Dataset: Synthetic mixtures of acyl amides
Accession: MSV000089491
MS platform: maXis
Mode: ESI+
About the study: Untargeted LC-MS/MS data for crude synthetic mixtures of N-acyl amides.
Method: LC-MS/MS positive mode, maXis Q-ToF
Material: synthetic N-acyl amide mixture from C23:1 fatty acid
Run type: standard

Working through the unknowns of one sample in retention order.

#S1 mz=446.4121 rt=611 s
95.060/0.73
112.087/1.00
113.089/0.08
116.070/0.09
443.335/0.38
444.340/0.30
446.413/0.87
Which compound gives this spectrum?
Small ions: 116.070 C5H10NO2+, 112.087 C5H10N3+, 95.060 C5H7N2+. No confident formula. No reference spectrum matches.

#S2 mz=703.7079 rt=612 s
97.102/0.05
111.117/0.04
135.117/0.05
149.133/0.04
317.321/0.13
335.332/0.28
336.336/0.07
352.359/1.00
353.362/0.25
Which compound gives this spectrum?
A weak lead: FA 23:1 amide, C23H45NO, [2M+H]+. Another ion of the same compound would help confirm this. (p = 0.54)

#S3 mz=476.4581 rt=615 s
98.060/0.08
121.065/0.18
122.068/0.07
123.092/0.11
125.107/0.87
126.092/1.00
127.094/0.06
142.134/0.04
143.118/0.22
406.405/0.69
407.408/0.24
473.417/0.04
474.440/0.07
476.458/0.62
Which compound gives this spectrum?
Main product ions: 406.405 C27H52NO+, 143.118 C7H15N2O+, 126.092 C7H12NO+, 125.107 C7H13N2+, 123.092 C7H11N2+, 121.065 C8H9O+. Tentative composition C30H58N3O+. (p = 0.54)

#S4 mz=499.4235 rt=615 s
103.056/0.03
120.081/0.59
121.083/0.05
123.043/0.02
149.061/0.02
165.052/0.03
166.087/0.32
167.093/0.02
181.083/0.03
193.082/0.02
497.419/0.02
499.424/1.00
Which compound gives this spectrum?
Small ions: 166.087 C9H12NO2+, 120.081 C8H10N+. Possible markers: 120.081 (phenylalanine immonium). No confident formula. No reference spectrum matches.

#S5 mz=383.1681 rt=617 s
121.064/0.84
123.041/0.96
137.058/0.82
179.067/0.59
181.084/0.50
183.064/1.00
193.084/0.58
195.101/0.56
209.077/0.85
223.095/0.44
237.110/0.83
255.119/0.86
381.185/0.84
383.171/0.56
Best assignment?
Neutral losses: C6H10O4 to 237.110. No confident formula. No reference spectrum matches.

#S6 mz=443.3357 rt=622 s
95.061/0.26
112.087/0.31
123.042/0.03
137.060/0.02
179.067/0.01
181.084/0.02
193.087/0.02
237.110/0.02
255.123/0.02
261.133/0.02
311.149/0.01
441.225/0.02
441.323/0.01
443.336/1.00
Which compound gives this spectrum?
Small ions: 137.060 C8H9O2+, 112.087 C5H10N3+, 95.061 C5H7N2+. No confident formula. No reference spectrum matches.

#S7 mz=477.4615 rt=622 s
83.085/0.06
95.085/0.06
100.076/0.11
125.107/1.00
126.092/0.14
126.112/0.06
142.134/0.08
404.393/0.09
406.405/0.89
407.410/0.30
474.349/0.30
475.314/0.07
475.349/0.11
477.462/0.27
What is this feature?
Small ions: 142.134 C7H16N3+, 126.092 C7H12NO+, 125.107 C7H13N2+, 100.076 C5H10NO+, 95.085 C7H11+. No confident formula. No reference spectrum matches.

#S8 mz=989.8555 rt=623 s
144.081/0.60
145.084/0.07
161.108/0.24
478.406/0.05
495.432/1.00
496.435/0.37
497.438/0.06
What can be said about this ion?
Possibly a dimer of the ion at 495.432. Small ions: 161.108 C10H13N2+, 144.081 C10H10N+. No confident formula. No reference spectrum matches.

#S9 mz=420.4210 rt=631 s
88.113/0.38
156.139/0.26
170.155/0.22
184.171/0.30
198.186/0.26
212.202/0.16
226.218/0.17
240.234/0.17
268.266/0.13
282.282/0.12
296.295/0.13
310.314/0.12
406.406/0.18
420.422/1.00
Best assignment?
Small ions: 156.139 C9H18NO+, 88.113 C5H14N+. No confident formula. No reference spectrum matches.

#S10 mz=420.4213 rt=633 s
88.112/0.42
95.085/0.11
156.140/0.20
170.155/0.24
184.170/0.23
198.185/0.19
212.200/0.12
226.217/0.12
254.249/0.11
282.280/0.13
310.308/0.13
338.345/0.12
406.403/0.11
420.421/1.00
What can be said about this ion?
Small ions: 88.112 C5H14N+. No confident formula. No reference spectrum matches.

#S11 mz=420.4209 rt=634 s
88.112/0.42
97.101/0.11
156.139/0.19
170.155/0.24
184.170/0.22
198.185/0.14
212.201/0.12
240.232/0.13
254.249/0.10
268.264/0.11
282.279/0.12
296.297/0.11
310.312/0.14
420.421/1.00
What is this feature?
Assigned ions: 170.155 C10H20NO+, 88.112 C5H14N+. Tentatively N-decyloctadeca-9,12-dienamide, CCCCCC=CCC=CCCCCCCCC(=O)NCCCCCCCCCC or a related isomer (C28H53NO, [M+H]+). Likely class: Fatty Acyls. (p = 0.52).
Chance of each structure for C28H53NO [M+H]+: 14% CCCCCC=CCC=CCCCCCCCCCCCCC(=O)NCCCCC (in silico) | 14% N-decyloctadeca-9,12-dienamide, CCCCCC=CCC=CCCCCCCCC(=O)NCCCCCCCCCC | 72% none of these

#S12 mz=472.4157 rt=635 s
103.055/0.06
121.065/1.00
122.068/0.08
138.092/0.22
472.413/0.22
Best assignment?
Tentative formulas, best first: C31H54NO2+, score 0.84. If right, neutral C31H53NO2, [M+H]+. If C31H54NO2+: assigned ions: 138.092 C8H12NO+, 121.065 C8H9O+, 103.055 C8H7+. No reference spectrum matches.

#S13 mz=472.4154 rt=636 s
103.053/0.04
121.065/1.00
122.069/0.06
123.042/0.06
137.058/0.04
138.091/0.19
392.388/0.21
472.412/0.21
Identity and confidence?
Tentative formulas, best first: C31H54NO2+, score 0.79. If right, neutral C31H53NO2, [M+H]+. If C31H54NO2+: fragment formulas: 392.388 C26H50NO+, 138.091 C8H12NO+, 121.065 C8H9O+. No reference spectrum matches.

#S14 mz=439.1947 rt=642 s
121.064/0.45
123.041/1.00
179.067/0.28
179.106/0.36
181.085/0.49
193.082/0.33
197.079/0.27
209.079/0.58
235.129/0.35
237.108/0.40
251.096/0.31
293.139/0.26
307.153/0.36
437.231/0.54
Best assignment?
Neutral losses: C5H8O4 to 307.153. Tentative composition C20H32NaO9+. This spectrum alone may not be enough to confirm it. (p = 0.68)

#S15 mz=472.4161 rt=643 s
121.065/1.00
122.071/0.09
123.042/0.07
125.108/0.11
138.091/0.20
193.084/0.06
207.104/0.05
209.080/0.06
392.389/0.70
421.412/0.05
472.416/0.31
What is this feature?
Tentative formulas, best first: C31H54NO2+, score 0.83. If right, neutral C31H53NO2, [M+H]+. If C31H54NO2+: fragment formulas: 392.389 C26H50NO+, 138.091 C8H12NO+, 121.065 C8H9O+. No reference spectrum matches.

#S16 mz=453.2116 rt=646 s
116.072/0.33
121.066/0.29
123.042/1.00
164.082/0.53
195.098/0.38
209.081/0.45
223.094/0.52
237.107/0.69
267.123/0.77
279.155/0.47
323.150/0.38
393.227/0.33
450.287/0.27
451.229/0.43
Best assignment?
Tentative composition C21H34NaO9+. A better scan would help confirm this. (p = 0.84)

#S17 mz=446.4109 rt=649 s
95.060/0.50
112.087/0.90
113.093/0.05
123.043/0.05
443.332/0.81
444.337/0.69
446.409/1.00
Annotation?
Small ions: 112.087 C5H10N3+, 95.060 C5H7N2+. No confident formula. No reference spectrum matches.

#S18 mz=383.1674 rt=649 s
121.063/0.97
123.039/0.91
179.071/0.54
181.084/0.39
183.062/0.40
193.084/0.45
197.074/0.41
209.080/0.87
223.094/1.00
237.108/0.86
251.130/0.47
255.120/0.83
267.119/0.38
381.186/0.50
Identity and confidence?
Tentative composition C17H28NaO8+. A better scan would help confirm this.

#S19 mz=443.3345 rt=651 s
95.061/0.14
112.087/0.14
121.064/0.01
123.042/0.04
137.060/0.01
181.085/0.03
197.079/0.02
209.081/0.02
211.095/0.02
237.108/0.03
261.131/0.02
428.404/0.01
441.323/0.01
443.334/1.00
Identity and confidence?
Small ions: 112.087 C5H10N3+, 95.061 C5H7N2+. No confident formula. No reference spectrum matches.

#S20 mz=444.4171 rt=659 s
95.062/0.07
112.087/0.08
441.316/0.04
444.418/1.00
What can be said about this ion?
The ion is C28H55NNaO+. Another ion of the same compound would help confirm this.

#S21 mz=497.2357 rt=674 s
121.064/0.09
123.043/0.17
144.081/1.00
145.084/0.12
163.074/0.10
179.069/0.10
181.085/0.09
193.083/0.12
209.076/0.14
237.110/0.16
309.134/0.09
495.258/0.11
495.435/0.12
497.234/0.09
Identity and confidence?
Tentative composition C23H38NaO10+. A better scan would help confirm this. Some main peaks are unassigned, so the spectrum may be mixed.

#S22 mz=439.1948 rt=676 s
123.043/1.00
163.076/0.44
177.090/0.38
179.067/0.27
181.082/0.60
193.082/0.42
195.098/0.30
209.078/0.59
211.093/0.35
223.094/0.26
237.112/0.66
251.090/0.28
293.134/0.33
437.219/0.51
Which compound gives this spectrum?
No confident formula. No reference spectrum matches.

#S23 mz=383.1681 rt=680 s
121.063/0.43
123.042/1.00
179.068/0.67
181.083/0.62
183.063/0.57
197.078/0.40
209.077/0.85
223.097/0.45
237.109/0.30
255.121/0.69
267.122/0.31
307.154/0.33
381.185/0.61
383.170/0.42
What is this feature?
Main product ions: 255.121 C11H20NaO5+, 179.068 C8H12NaO3+, 123.042 C5H8NaO2+. Tentative composition C17H28NaO8+. (p = 0.69)

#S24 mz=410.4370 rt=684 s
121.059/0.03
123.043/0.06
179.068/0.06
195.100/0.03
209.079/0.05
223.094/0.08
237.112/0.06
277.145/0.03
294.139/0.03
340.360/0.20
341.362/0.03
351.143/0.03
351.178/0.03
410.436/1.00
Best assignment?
Tentative composition C27H56NO+. A better scan would help confirm this.

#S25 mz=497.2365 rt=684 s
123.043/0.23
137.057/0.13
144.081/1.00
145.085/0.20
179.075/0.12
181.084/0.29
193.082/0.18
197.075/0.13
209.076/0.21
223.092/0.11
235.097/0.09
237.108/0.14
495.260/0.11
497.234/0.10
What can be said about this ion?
Tentative composition C23H38NaO10+. A better scan would help confirm this.

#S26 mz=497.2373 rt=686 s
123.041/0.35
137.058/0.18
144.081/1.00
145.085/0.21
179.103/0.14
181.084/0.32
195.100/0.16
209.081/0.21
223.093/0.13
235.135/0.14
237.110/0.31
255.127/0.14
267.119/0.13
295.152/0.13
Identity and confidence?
Tentative composition C23H38NaO10+. A better scan would help confirm this.

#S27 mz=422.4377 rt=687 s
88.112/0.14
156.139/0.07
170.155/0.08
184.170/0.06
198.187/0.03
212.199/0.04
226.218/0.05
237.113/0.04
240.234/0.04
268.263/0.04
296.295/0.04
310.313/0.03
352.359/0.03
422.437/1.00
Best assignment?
Small ions: 88.112 C5H14N+. No confident formula. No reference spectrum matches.

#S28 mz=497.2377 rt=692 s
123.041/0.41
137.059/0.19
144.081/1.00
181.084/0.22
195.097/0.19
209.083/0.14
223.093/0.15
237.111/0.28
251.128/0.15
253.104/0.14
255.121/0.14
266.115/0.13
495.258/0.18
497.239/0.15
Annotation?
C23H38NaO10+; most likely C23H38O10 as [M+Na]+. No structure assigned. A better scan would help confirm this. (p = 0.79)

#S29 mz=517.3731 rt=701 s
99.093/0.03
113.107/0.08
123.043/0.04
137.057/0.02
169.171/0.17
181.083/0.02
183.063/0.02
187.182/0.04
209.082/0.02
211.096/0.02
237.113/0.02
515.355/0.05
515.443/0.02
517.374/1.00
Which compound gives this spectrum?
Small ions: 169.171 C10H21N2+, 113.107 C6H13N2+. No confident formula. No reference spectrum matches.
